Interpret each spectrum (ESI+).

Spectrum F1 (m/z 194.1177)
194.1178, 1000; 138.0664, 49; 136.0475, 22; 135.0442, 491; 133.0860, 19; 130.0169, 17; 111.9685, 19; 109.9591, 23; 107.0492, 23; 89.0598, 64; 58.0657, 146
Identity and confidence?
Tentatively (4-carboxyphenyl)methyl-trimethylazanium, C[N+](C)(C)Cc1ccc(C(=O)O)cc1 (C11H16NO2, [M]+). RT 251 s.
Ranked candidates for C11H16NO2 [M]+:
- (4-carboxyphenyl)methyl-trimethylazanium, C[N+](C)(C)Cc1ccc(C(=O)O)cc1: 0.55
- (3-carboxyphenyl)methyl-trimethylazanium, C[N+](C)(C)Cc1cccc(C(=O)O)c1: 0.06
- something else: 0.39
Assigned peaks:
- m/z 194.1178 C11H16NO2+ (precursor)
- m/z 135.0442 C8H7O2+
- m/z 107.0492 C7H7O+
- m/z 58.0657 C3H8N+

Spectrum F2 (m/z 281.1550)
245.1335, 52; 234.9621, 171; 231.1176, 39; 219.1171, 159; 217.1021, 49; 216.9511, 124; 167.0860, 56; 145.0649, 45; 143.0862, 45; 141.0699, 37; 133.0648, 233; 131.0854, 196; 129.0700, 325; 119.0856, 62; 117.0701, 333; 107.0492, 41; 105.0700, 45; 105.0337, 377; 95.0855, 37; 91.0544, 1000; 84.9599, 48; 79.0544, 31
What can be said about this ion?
Ion C19H21O2+, likely [M+H]+ of C19H20O2; structure open. RT 252 s.
Assigned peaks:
- m/z 245.1335 C19H17+
- m/z 219.1171 C17H15+
- m/z 217.1021 C17H13+
- m/z 167.0860 C13H11+
- m/z 145.0649 C10H9O+
- m/z 143.0862 C11H11+
- m/z 133.0648 C9H9O+
- m/z 131.0854 C10H11+
- m/z 129.0700 C10H9+
- m/z 119.0856 C9H11+
- m/z 117.0701 C9H9+
- m/z 107.0492 C7H7O+
- m/z 105.0700 C8H9+
- m/z 105.0337 C7H5O+
- m/z 91.0544 C7H7+

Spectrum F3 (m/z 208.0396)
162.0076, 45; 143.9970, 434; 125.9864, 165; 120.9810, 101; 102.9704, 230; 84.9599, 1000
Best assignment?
Reads as calcium adduct ion (CaC7H10N3O2+). RT 253 s.

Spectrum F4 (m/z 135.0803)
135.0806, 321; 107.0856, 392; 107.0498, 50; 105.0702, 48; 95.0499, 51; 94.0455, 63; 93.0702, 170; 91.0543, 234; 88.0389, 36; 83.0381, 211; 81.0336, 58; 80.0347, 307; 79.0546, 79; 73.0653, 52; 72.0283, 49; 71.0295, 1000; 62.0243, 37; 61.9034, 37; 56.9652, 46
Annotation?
Ion formula C9H11O+; adduct and structure open. RT 253 s.

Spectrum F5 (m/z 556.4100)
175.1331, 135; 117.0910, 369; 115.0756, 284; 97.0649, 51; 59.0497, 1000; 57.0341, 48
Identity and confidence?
By mass alone: 117.0910 C6H13O2+, 115.0756 C6H11O2+, 97.0649 C6H9O+, 59.0497 C3H7O+. Formula candidates: C33H54N3O4+, score 0.09. RT 257 s.

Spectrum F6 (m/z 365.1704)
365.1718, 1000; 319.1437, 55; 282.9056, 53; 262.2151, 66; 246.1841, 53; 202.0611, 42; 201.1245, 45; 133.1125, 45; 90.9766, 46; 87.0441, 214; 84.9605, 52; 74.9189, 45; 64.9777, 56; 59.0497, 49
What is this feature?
By mass alone: 87.0441 C4H7O2+, 59.0497 C3H7O+. RT 257 s.

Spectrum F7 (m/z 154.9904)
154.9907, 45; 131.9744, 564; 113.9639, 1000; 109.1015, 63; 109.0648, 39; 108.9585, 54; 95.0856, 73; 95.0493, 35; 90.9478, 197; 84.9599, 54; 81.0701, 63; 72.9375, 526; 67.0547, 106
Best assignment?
Likely inorganic or metal-containing ion. RT 258 s.

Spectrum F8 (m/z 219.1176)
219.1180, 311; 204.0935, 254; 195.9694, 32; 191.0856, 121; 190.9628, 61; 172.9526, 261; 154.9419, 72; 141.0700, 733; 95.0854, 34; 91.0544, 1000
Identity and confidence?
Best ion formula, uncertain: C17H15+. The call may need more than this one scan. RT 259 s.
Assigned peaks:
- m/z 219.1180 C17H15+ (precursor)
- m/z 204.0935 C16H12+•
- m/z 191.0856 C15H11+
- m/z 141.0700 C11H9+
- m/z 91.0544 C7H7+

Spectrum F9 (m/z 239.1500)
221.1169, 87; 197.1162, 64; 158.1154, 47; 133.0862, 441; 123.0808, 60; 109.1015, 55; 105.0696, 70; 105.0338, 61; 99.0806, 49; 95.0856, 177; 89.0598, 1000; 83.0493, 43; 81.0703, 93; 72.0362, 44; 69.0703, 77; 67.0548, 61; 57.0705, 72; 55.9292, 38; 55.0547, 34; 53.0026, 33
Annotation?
Likely pentaethylene glycol, OCCOCCOCCOCCOCCO (C10H22O6, [M+H]+). Likely class: Organooxygen compounds. RT 259 s.
Ranked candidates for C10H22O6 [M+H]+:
- pentaethylene glycol, OCCOCCOCCOCCOCCO: 0.85
- something else: 0.15
Assigned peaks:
- m/z 133.0862 C6H13O3+
- m/z 123.0808 C8H11O+
- m/z 109.1015 C8H13+
- m/z 105.0696 C8H9+
- m/z 105.0338 C7H5O+
- m/z 99.0806 C6H11O+
- m/z 95.0856 C7H11+
- m/z 89.0598 C4H9O2+
- m/z 83.0493 C5H7O+
- m/z 81.0703 C6H9+
- m/z 69.0703 C5H9+
- m/z 67.0548 C5H7+
- m/z 57.0705 C4H9+

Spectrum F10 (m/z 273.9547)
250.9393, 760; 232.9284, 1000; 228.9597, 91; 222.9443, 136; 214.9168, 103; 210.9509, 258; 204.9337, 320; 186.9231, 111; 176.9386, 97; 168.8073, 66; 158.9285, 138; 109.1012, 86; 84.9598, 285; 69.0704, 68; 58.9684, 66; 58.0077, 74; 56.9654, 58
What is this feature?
Likely inorganic or metal-containing ion. RT 260 s.

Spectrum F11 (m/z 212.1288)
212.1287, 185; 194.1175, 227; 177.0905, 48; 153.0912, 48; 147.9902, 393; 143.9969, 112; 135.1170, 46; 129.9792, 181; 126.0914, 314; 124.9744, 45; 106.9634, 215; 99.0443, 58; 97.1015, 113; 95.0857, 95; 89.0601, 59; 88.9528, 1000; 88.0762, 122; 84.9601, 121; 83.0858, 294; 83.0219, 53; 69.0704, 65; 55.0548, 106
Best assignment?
Best ion formula, uncertain: C11H18NO3+. Some main peaks are unassigned, so the spectrum may be mixed. RT 262 s.

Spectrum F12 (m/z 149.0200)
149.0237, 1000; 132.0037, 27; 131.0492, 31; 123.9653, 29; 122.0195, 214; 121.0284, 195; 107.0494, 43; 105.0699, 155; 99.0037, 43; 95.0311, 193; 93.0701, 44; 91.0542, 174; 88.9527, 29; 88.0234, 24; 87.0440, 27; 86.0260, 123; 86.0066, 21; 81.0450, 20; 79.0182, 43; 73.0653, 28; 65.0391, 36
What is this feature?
By mass alone: 79.0182 C5H3O+, 65.0391 C5H5+. RT 262 s.

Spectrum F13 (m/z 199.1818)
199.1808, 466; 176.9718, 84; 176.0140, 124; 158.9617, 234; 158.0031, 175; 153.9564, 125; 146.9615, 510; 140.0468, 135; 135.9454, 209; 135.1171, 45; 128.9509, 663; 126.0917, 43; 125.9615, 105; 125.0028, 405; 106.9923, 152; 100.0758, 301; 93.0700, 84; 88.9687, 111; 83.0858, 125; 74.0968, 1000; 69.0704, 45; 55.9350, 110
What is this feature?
By mass alone: 100.0758 C5H10NO+, 83.0858 C6H11+, 74.0968 C4H12N+. RT 262 s.

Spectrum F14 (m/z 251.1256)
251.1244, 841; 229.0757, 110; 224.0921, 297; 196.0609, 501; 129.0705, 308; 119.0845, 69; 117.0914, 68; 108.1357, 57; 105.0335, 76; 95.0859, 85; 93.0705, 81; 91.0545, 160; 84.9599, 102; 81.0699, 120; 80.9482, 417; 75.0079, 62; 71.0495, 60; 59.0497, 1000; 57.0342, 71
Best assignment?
Best ion formula, uncertain: C12H20NaO4+. RT 263 s.
Assigned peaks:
- m/z 251.1244 C12H20NaO4+ (precursor)
- m/z 129.0705 C10H9+
- m/z 117.0914 C6H13O2+
- m/z 105.0335 C7H5O+
- m/z 95.0859 C7H11+
- m/z 93.0705 C7H9+
- m/z 91.0545 C7H7+
- m/z 81.0699 C6H9+
- m/z 75.0079 C2H3O3+
- m/z 71.0495 C4H7O+
- m/z 59.0497 C3H7O+
- m/z 57.0342 C3H5O+

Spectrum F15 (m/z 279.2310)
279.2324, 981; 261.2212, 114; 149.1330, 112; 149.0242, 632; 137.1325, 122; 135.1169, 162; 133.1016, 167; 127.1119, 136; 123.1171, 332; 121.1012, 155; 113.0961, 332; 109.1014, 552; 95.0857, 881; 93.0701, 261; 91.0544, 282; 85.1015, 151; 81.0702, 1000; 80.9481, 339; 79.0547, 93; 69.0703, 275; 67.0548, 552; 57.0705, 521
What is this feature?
A weak lead: FA 18:2;O, C18H32O3, [M+H-H2O]+. RT 263 s.
Assigned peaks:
- m/z 279.2324 C18H31O2+ (precursor)
- m/z 261.2212 C18H29O+
- m/z 149.1330 C11H17+
- m/z 137.1325 C10H17+
- m/z 135.1169 C10H15+
- m/z 133.1016 C10H13+
- m/z 127.1119 C8H15O+
- m/z 123.1171 C9H15+
- m/z 121.1012 C9H13+
- m/z 113.0961 C7H13O+
- m/z 109.1014 C8H13+
- m/z 95.0857 C7H11+
- m/z 93.0701 C7H9+
- m/z 91.0544 C7H7+
- m/z 85.1015 C6H13+
- m/z 81.0702 C6H9+
- m/z 79.0547 C6H7+
- m/z 69.0703 C5H9+
- m/z 67.0548 C5H7+
- m/z 57.0705 C4H9+

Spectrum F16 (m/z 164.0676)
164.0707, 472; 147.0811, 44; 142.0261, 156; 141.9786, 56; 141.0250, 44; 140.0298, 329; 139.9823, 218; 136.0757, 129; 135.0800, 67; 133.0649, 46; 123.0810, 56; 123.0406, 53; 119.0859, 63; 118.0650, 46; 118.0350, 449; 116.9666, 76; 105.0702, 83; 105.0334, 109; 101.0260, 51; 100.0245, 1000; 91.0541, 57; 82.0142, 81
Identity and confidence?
By mass alone: 119.0859 C9H11+, 105.0702 C8H9+. RT 263 s.

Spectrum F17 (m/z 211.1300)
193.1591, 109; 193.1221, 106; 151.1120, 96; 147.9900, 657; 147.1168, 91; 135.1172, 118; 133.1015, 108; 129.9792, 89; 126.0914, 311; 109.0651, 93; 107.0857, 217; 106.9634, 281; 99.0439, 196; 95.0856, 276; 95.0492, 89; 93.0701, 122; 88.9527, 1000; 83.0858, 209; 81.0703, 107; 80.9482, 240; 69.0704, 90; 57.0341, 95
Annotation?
By mass alone: 83.0858 C6H11+, 69.0704 C5H9+. RT 264 s.

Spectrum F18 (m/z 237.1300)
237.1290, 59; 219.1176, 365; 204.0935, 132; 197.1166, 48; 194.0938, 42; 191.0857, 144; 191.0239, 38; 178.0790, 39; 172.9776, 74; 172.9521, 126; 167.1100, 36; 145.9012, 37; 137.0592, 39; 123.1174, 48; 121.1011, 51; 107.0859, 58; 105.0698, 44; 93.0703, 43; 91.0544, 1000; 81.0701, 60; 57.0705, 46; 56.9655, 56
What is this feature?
By mass alone: 121.1011 C9H13+, 107.0859 C8H11+, 91.0544 C7H7+, 81.0701 C6H9+. Often a marker: 91.0544 (benzyl or tropylium); isomers are possible. RT 266 s.

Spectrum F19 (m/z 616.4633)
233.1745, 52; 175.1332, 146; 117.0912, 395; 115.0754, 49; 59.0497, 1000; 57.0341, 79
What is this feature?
Likely PPG (10), CC(O)COC(C)COC(C)COC(C)COC(C)COC(C)COC(C)COC(C)COC(C)COC(C)CO (C30H62O11, [M+NH4]+). Likely class: Organooxygen compounds. RT 266 s.
Ranked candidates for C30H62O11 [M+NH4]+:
- PPG (10), CC(O)COC(C)COC(C)COC(C)COC(C)COC(C)COC(C)COC(C)COC(C)COC(C)CO: 0.81
- CC(O)COC(C)COC(C)COC(C)COC(C)COCC(C)OCC(C)OCC(C)OCC(C)OCC(C)O: 0.06
- something else: 0.13
Assigned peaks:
- m/z 233.1745 C12H25O4+
- m/z 175.1332 C9H19O3+
- m/z 117.0912 C6H13O2+
- m/z 115.0754 C6H11O2+
- m/z 59.0497 C3H7O+
- m/z 57.0341 C3H5O+

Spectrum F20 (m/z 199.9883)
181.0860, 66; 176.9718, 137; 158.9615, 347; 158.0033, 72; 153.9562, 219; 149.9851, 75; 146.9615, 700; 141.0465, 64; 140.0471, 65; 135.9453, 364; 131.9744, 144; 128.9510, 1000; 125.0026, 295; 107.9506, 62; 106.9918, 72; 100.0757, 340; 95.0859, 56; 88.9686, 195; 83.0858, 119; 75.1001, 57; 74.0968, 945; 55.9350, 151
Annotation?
Likely inorganic or metal-containing ion. RT 268 s.

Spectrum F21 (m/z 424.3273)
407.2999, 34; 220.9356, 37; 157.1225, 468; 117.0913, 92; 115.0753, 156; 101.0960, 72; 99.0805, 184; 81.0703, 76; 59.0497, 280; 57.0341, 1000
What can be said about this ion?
Tentatively C=CCOCC(C)OCC(C)OCC(C)OCC(C)OCC(C)OCC(C)O (C21H42O7, [M+NH4]+). Likely class: Organooxygen compounds. RT 268 s.
Ranked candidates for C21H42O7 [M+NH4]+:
- C=CCOCC(C)OCC(C)OCC(C)OCC(C)OCC(C)OCC(C)O: 0.61
- C=CCOC(C)COC(C)COC(C)COC(C)COC(C)COC(C)CO (in silico): 0.03
- something else: 0.36
Assigned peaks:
- m/z 157.1225 C9H17O2+
- m/z 117.0913 C6H13O2+
- m/z 115.0753 C6H11O2+
- m/z 101.0960 C6H13O+
- m/z 99.0805 C6H11O+
- m/z 81.0703 C6H9+
- m/z 59.0497 C3H7O+
- m/z 57.0341 C3H5O+

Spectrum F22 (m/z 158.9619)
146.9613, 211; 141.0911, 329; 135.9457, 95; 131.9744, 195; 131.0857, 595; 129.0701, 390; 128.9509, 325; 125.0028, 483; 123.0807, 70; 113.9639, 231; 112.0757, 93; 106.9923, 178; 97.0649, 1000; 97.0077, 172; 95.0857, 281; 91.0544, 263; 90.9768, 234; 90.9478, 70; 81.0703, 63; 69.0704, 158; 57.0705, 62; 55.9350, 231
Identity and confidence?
Reads as iron adduct ion (FeC3H5NO3+). RT 271 s.

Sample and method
Organism or sample type: Homo sapiens
Instrument: Q Exactive
Preparation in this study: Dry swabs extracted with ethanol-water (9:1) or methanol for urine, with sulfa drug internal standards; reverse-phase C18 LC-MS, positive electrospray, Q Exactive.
Method: C18 positive ESI, Q Exactive
Material: standard mix of compounds
Run type: standard
Data set: Amerindians UrbanizationGradient
